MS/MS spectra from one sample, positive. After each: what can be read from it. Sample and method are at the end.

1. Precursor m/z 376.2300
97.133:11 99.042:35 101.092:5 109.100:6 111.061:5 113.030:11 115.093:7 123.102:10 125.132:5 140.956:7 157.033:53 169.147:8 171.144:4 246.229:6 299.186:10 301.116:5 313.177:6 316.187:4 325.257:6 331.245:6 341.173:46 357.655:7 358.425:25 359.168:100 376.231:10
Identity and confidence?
Fragments with one fitting formula: 125.132 C9H17+, 109.100 C8H13+. Formula: undetermined. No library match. tR 1.5 min.

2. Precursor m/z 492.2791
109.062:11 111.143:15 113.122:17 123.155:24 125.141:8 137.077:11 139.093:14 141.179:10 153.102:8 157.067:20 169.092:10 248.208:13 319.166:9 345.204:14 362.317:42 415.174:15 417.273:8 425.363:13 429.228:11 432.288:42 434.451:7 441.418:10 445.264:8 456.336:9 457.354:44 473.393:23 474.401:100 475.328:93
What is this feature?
The ion is C23H42NO10+. A better scan would help confirm this. Some main peaks are unassigned, so the spectrum may be mixed. tR 1.5 min.

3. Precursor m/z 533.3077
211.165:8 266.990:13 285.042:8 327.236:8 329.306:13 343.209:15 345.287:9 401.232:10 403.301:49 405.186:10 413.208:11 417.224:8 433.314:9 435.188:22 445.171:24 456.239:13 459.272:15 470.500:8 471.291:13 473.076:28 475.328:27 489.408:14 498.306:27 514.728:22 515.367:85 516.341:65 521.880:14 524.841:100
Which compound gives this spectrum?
Ion formula probably C30H45O8+. A better scan would help confirm this. Some main peaks are unassigned, so the spectrum may be mixed. tR 1.6 min.

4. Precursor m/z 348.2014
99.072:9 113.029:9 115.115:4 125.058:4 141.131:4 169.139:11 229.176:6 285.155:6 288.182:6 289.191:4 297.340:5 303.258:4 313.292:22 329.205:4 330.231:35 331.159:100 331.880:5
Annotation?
Ion formula probably C16H30NO7+. A better scan would help confirm this. Some main peaks are unassigned, so the spectrum may be mixed. tR 1.8 min.

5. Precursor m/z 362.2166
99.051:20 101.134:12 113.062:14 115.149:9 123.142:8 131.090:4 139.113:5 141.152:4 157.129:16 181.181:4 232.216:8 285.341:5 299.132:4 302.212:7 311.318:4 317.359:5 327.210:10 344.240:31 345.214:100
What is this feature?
The ion is C17H32NO7+. A better scan would help confirm this. (p = 0.95). tR 1.8 min.

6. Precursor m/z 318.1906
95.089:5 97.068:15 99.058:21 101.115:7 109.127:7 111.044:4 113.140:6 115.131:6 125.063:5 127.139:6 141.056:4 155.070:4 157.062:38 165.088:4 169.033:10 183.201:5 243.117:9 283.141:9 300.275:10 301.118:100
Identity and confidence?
The ion is C15H28NO6+. A better scan would help confirm this. Some main peaks are unassigned, so the spectrum may be mixed. tR 2.1 min.

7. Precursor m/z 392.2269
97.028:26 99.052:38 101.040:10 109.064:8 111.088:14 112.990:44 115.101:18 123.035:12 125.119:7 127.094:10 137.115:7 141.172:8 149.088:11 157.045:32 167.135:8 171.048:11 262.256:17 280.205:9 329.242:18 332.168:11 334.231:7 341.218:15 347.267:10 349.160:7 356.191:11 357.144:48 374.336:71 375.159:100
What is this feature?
Ion formula probably C18H34NO8+. A better scan would help confirm this. Some main peaks are unassigned, so the spectrum may be mixed. tR 2.1 min.

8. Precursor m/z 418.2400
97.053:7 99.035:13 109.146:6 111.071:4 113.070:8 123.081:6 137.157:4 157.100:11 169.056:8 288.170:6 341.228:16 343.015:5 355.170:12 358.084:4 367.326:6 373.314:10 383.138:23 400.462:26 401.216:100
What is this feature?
Fragments with one fitting formula: 157.100 C12H13+, 123.081 C8H11O+, 113.070 C5H9N2O+. Formula: undetermined. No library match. tR 2.1 min.

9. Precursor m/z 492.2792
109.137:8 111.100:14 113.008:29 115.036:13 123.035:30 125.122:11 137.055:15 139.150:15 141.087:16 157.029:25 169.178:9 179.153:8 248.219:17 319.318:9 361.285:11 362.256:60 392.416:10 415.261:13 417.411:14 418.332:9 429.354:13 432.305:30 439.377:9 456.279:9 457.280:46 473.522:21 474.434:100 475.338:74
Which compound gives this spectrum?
The ion is C23H42NO10+. A better scan would help confirm this. Some main peaks are unassigned, so the spectrum may be mixed. tR 2.1 min.

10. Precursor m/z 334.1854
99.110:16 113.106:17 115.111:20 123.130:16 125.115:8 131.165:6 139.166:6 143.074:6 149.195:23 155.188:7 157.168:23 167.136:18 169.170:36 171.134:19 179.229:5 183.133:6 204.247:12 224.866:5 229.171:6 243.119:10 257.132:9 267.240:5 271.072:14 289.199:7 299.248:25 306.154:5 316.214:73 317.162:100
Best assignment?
The ion is C15H28NO7+. A better scan would help confirm this. Some main peaks are unassigned, so the spectrum may be mixed. tR 2.3 min.

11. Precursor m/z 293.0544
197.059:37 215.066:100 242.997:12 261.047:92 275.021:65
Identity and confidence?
Reads as inorganic or metal-containing ion. A better scan would help confirm this. (p = 0.78). tR 2.3 min.

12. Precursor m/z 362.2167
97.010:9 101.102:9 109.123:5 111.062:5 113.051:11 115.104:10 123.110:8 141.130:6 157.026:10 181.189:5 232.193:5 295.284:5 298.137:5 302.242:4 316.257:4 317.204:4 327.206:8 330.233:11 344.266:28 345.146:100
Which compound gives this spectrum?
The ion is C17H32NO7+. A better scan would help confirm this. Some main peaks are unassigned, so the spectrum may be mixed. tR 2.4 min.

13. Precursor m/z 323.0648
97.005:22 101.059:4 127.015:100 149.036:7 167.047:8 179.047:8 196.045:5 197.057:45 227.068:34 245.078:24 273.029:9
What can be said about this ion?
Ion formula probably C8H21O9P2+. (p = 0.63). tR 2.4 min.
Peak assignments: 97.005 = CH6O3P+; 101.059 = C5H9O2+; 127.015 = C2H8O4P+; 149.036 = C5H10O3P+; 167.047 = C5H12O4P+; 179.047 = C6H12O4P+; 197.057 = C6H14O5P+; 227.068 = C7H16O6P+; 273.029 = C7H15O7P2+

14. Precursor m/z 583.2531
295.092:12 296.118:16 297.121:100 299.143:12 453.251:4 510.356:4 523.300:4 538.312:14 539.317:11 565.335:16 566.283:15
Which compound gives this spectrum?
Ion formula probably C33H35N4O6+. (p = 0.66). tR 2.5 min.
Peak assignments: 295.092 = C13H15N2O6+; 296.118 = C20H14N3+; 297.121 = C14H19NO6+•; 299.143 = C22H19O+; 453.251 = C30H33N2O2+

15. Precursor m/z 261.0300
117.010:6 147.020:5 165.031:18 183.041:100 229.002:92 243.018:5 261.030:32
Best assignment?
Reads as metal adduct ion. (p = 0.72). tR 2.5 min.

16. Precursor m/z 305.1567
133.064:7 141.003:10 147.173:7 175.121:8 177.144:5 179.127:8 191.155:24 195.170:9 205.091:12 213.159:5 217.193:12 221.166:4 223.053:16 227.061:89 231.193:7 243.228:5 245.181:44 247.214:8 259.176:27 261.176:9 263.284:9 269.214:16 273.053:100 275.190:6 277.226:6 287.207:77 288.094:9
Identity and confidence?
The ion is C12H26NaO7+. This ion alone may not settle the call. tR 2.6 min.

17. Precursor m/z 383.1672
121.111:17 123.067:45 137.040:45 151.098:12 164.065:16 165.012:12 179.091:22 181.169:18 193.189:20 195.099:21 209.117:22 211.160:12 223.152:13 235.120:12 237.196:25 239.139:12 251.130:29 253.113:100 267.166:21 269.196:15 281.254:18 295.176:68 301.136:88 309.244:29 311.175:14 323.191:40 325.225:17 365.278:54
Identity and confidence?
Ion formula probably C17H28NaO8+. A better scan would help confirm this. tR 2.7 min.

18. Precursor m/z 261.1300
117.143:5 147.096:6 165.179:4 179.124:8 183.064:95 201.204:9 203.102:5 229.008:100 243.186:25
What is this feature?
The ion is C10H22NaO6+. This ion alone may not settle the call. tR 2.7 min.

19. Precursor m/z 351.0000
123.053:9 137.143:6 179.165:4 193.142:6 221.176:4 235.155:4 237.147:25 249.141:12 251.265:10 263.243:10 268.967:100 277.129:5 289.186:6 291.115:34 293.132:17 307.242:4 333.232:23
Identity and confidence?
Reads as salt cluster ion (C8H12O8Na5+). A better scan would help confirm this. (p = 0.86). tR 2.7 min.

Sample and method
Sample origin: Homo sapiens
Acquired on: LTQ Velos ETD
Clinical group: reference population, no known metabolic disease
Material: blood plasma
Method: LC-MS/MS lipidomics positive mode
Data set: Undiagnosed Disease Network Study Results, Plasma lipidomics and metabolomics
